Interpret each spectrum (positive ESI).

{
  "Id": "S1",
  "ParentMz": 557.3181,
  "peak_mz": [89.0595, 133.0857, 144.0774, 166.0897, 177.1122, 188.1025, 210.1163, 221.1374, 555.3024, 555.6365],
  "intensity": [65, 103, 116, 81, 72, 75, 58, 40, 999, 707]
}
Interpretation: Best ion formula, uncertain: C30H46NaO8+. Retention time: 262 s.

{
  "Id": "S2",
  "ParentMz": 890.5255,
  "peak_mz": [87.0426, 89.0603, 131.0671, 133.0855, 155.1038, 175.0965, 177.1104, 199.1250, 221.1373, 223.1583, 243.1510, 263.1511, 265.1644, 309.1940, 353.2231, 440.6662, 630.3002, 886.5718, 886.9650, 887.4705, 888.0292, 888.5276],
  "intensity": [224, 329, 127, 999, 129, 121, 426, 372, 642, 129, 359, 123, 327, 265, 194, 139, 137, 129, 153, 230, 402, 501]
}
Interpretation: Best ion formula, uncertain: C47H69N8O9+. What was isolated is the M+1 isotope of that ion. Retention time: 268 s.

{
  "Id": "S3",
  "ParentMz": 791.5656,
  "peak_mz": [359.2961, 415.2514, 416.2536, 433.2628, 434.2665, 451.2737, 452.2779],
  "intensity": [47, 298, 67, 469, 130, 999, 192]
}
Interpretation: Ion formula C48H80KO6+; adduct and structure open. This ion alone may not settle the call. Some main peaks are unassigned, so the spectrum may be mixed. Retention time: 417 s.

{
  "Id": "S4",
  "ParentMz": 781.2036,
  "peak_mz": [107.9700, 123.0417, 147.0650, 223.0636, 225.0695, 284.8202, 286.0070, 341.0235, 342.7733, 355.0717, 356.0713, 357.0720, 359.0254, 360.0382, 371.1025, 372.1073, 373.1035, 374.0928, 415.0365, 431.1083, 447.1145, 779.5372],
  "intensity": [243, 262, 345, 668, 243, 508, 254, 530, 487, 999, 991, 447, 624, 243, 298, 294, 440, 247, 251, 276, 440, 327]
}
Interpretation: Reads as siloxane background ion. This scan alone may not settle the call. Retention time: 598 s.

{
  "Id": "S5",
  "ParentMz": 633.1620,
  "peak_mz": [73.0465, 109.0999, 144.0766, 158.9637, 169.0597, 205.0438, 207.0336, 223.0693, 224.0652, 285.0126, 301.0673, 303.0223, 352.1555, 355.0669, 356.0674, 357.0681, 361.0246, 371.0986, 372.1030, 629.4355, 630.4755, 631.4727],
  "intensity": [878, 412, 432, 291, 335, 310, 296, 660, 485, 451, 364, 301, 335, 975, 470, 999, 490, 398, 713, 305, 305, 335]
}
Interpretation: Reads as siloxane background ion. This scan alone may not settle the call. Retention time: 541 s.

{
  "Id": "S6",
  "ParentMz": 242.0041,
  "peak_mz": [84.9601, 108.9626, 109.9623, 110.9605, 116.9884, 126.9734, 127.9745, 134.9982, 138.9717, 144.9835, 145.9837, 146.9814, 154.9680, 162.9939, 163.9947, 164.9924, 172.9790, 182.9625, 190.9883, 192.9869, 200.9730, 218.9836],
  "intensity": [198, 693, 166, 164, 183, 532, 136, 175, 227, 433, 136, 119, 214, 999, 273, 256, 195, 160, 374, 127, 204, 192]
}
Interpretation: Reads as inorganic or metal-containing ion. Retention time: 12 s.

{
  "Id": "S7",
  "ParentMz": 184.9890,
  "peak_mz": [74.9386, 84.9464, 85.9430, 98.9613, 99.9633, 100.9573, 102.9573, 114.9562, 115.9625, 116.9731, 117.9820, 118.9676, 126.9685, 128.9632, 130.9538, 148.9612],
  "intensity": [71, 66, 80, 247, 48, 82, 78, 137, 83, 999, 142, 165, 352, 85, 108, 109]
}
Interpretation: Reads as inorganic or metal-containing ion. Retention time: 650 s.

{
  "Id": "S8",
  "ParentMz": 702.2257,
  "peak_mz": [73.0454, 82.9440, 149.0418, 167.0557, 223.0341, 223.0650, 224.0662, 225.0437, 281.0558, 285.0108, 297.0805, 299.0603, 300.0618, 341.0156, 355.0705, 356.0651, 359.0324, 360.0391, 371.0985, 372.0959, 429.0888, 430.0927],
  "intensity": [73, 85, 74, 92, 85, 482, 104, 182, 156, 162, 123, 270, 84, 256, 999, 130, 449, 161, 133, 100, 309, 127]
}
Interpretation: Reads as siloxane background ion. Retention time: 572 s.

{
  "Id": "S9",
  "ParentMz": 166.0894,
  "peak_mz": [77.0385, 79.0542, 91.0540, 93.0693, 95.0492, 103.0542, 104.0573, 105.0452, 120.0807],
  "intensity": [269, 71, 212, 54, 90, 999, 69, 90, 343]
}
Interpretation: Tentatively Phenylalanine, NC(Cc1ccccc1)C(=O)O or a related isomer (C9H11NO2, [M+H]+). Retention time: 32 s.
Peaks: m/z 77.0385 C6H5+ loss of C3H7NO2 | m/z 79.0542 C6H7+ loss of C3H5NO2 | m/z 91.0540 C7H7+ loss of C2H5NO2 | m/z 93.0693 C7H9+ loss of C2H3NO2 | m/z 95.0492 C6H7O+ loss of C3H5NO | m/z 103.0542 C8H7+ loss of CH5NO2 | m/z 120.0807 C8H10N+ loss of CH2O2
Possible structures for C9H11NO2 [M+H]+ (probability): Phenylalanine, NC(Cc1ccccc1)C(=O)O (0.36) | other (0.64)

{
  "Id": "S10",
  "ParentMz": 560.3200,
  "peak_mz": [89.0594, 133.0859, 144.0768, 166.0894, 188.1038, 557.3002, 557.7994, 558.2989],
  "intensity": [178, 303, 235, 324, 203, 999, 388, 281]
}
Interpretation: Best ion formula, uncertain: C29H47NNaO8+. This ion alone may not settle the call. Retention time: 242 s.

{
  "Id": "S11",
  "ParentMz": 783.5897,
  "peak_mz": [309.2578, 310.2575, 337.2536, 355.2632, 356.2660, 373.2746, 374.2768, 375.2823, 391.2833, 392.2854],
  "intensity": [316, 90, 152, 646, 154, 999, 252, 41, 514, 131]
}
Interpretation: Best ion formula, uncertain: C48H79O8+. This scan alone may not settle the call. Retention time: 340 s.
Peaks: m/z 309.2578 C23H33+ | m/z 355.2632 C24H35O2+ | m/z 373.2746 C24H37O3+ | m/z 391.2833 C24H39O4+
Possible structures for C48H78O8 [M+H]+ (probability): CC(CCC(=O)O)C1CCC2C3C(O)CC4CC(OC(=O)CCC(C)C5CCC6C7C(O)CC8CC(O)CCC8(C)C7CC(O)C56C)CCC4(C)C3CCC12C (0.17) | CC(CCC(=O)OC1CCC2(C)C(C1)CC(O)C1C2CC(O)C2(C)C(C(C)CCC(=O)O)CCC12)C1CCC2C3CCC4CC(O)CCC4(C)C3CC(O)C12C (0.04) | CC(CCC(=O)OC1CCC2(C)C(C1)CC(O)C1C2CC(O)C2(C)C(C(C)CCC(=O)O)CCC12)C1CCC2C3C(O)CC4CC(O)CCC4(C)C3CCC12C (0.03) | other (0.76)

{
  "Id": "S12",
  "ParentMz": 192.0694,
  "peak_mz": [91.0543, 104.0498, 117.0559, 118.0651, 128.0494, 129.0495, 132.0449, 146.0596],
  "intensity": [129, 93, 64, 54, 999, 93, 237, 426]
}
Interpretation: Likely calcium adduct ion: CaC7H12N4+. Retention time: 159 s.

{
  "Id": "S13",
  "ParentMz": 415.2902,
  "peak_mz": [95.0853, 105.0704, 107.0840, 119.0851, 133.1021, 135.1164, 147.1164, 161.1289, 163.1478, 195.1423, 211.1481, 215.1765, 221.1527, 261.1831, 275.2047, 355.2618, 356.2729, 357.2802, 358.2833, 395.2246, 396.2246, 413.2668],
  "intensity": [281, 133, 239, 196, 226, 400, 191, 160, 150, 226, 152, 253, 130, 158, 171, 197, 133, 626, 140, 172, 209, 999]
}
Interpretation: Best ion formula, uncertain: C26H39O4+. May be an in-source fragment. Retention time: 361 s.
Peaks: m/z 95.0853 C7H11+ | m/z 105.0704 C8H9+ | m/z 107.0840 C8H11+ | m/z 119.0851 C9H11+ | m/z 135.1164 C10H15+ | m/z 147.1164 C11H15+ | m/z 163.1478 C12H19+ | m/z 211.1481 C16H19+ | m/z 215.1765 C16H23+ | m/z 221.1527 C14H21O2+ loss of C12H18O2 | m/z 261.1831 C17H25O2+ loss of C9H14O2 | m/z 355.2618 C24H35O2+ loss of C2H4O2 | m/z 357.2802 C24H37O2+ loss of C2H2O2

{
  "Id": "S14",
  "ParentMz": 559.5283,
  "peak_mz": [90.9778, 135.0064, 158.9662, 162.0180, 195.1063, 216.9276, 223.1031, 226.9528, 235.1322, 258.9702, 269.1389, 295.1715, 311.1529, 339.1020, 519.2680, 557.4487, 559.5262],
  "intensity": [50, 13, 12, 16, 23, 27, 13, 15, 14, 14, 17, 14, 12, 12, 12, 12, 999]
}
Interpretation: Reads as inorganic or metal-containing ion. This scan alone may not settle the call. Retention time: 683 s.

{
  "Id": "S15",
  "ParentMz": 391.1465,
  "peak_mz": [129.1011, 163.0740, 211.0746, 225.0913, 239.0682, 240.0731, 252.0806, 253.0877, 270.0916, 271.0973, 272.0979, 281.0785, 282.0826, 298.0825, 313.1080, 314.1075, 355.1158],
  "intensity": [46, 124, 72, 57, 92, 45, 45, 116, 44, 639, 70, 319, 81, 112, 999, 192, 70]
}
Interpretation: Reads as metal adduct ion. Retention time: 234 s.

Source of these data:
Sample origin: Homo sapiens
MS platform: maXis
Preparation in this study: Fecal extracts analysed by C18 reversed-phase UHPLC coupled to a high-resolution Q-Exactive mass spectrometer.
Run details: clinical group: ulcerative colitis; material: feces
Title: IBD Severity Part 2 Human Samples
Tags: Human, IBD, Fecal, Serum
Accession: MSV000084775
